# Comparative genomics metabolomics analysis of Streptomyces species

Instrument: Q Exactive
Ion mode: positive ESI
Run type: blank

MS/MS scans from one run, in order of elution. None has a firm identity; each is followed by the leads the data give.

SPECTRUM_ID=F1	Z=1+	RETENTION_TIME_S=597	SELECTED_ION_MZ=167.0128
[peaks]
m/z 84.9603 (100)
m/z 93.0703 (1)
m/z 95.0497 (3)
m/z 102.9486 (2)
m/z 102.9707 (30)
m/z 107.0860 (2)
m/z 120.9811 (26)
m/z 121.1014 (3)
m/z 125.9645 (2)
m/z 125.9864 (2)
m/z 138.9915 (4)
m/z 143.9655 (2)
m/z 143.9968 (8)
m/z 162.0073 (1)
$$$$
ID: Likely inorganic or metal-containing ion.

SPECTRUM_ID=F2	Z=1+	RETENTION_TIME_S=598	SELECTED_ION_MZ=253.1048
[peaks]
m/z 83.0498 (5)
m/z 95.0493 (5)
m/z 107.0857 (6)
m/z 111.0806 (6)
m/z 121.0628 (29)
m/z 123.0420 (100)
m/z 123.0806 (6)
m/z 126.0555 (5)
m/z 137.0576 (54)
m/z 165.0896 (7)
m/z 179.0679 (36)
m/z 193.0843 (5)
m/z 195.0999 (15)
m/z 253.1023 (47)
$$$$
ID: Losses from the precursor: C5H8O4 to 121.0628. Main product ions: 195.0999 C9H16NaO3+, 179.0679 C8H12NaO3+, 165.0896 C8H14NaO2+, 137.0576 C6H10NaO2+, 123.0420 C5H8NaO2+, 121.0628 C6H10NaO+. Ion C11H18NaO5+, likely [M+Na]+ of C11H18O5; structure open.

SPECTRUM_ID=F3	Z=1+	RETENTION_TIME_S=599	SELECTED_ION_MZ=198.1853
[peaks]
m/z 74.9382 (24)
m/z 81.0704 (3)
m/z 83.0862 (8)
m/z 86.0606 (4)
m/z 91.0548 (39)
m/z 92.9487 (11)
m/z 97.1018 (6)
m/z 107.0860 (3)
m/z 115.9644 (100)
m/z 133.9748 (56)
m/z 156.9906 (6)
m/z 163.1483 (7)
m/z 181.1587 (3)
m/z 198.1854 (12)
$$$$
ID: The ion is C12H24NO+. Some main peaks are unassigned, so the spectrum may be mixed.

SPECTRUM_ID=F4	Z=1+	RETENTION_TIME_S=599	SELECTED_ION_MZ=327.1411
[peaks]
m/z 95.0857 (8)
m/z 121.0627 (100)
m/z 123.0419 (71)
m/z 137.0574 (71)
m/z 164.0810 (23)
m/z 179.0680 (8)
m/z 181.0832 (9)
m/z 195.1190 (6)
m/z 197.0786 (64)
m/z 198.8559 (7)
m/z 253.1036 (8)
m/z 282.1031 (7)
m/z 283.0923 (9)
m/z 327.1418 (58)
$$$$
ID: Fragments: 123.0419 C5H8NaO2+, 121.0627 C6H10NaO+. Ion C14H24NaO7+, likely [M+Na]+ of C14H24O7; structure open.

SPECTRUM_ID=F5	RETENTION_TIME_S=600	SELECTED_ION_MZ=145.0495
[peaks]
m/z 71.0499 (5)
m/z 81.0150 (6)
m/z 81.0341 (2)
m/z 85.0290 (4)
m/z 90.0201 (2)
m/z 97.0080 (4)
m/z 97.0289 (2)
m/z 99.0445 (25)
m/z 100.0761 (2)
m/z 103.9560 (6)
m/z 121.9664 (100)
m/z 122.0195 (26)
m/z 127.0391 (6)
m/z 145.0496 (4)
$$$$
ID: Losses from the precursor: CH2O2 to 99.0445. Fragment formulas: 127.0391 C6H7O3+, 99.0445 C5H7O2+, 71.0499 C4H7O+. The ion is C6H9O4+. Some main peaks are unassigned, so the spectrum may be mixed.

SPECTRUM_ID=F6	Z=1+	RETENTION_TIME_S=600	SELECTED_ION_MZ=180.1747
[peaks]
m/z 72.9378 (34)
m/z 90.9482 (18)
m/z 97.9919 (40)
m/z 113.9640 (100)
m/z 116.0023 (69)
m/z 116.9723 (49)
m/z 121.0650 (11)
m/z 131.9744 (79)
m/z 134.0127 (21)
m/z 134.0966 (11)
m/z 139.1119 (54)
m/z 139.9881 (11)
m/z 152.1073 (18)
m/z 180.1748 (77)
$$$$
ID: The ion is C12H22N+. Another ion of the same compound would help confirm this. Some main peaks are unassigned, so the spectrum may be mixed.

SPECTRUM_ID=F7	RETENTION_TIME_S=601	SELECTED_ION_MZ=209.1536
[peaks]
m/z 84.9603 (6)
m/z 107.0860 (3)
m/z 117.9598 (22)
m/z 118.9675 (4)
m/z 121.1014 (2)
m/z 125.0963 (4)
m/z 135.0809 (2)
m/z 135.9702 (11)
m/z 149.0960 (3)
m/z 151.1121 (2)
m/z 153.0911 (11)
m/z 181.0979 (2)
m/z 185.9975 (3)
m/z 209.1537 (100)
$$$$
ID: Losses from the precursor: C4H8 to 153.0911. Fragments: 153.0911 C9H13O2+, 149.0960 C10H13O+, 125.0963 C8H13O+, 107.0860 C8H11+. Ion C13H21O2+, likely [M+H]+ of C13H20O2; structure open.

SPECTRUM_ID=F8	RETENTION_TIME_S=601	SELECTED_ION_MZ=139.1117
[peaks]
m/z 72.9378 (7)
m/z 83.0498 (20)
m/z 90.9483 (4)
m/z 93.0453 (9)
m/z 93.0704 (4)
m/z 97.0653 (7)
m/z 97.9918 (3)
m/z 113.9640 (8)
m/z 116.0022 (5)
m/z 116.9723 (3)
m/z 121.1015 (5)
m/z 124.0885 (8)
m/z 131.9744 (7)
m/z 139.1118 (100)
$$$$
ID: Losses from the precursor: H2O to 121.1015, C3H6 to 97.0653, C2H6O to 93.0704, C4H8 to 83.0498. Ion C9H15O+, likely [M+H]+ of C9H14O; structure open.

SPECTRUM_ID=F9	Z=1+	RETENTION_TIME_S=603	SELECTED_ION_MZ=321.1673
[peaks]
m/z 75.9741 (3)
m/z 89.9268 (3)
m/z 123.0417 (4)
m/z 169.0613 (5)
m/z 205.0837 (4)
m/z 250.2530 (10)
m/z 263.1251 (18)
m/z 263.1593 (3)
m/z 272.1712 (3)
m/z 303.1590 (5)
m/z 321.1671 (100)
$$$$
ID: Losses from the precursor: H2O to 303.1590. The ion is C16H26NaO5+. Another ion of the same compound would help confirm this.

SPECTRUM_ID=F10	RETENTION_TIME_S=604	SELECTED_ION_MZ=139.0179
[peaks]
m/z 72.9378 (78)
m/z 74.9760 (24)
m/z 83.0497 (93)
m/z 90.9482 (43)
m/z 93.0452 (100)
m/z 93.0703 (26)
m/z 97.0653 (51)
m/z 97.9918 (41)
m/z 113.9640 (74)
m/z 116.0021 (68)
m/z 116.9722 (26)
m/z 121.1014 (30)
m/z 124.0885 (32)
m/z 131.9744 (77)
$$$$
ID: Likely inorganic or metal-containing ion. A better scan would help confirm this.

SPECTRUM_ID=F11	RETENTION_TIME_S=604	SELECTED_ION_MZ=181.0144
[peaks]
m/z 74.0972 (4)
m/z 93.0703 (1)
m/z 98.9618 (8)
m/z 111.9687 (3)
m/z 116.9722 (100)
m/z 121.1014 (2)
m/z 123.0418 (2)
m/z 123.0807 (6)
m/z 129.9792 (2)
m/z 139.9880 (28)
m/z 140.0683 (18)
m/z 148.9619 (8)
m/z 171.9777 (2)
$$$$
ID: Likely inorganic or metal-containing ion.

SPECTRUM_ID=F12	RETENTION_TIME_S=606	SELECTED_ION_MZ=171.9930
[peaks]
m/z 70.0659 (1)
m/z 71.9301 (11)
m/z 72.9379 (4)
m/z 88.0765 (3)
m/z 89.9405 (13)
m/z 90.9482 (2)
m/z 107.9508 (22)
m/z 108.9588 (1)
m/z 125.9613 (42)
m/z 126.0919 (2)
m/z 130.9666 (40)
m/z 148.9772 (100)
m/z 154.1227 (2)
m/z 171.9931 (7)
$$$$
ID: Likely inorganic or metal-containing ion.

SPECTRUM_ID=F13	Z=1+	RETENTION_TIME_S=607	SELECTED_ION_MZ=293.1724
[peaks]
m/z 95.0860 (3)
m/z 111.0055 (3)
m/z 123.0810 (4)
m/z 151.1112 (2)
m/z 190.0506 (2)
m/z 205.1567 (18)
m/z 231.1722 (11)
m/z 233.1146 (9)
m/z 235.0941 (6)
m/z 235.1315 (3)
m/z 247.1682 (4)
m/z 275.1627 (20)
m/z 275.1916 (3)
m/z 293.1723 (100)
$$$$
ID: Losses from the precursor: H2O to 275.1627, CH2O2 to 247.1682. Ion C15H26NaO4+, likely [M+Na]+ of C15H26O4; structure open.

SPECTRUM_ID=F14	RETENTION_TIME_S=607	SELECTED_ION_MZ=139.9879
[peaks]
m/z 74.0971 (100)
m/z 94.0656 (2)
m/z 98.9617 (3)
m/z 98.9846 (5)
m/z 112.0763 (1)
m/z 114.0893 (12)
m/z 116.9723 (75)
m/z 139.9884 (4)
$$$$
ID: Likely inorganic or metal-containing ion. A better scan would help confirm this.

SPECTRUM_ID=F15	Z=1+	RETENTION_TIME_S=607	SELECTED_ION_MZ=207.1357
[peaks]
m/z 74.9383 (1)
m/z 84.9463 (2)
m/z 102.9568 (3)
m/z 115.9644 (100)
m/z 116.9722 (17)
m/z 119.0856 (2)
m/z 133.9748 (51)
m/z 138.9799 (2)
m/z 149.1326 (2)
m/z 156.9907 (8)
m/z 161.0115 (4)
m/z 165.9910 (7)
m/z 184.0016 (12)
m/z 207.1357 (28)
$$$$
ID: Ion formula probably C11H20NaO2+. Another ion of the same compound would help confirm this. Some main peaks are unassigned, so the spectrum may be mixed.
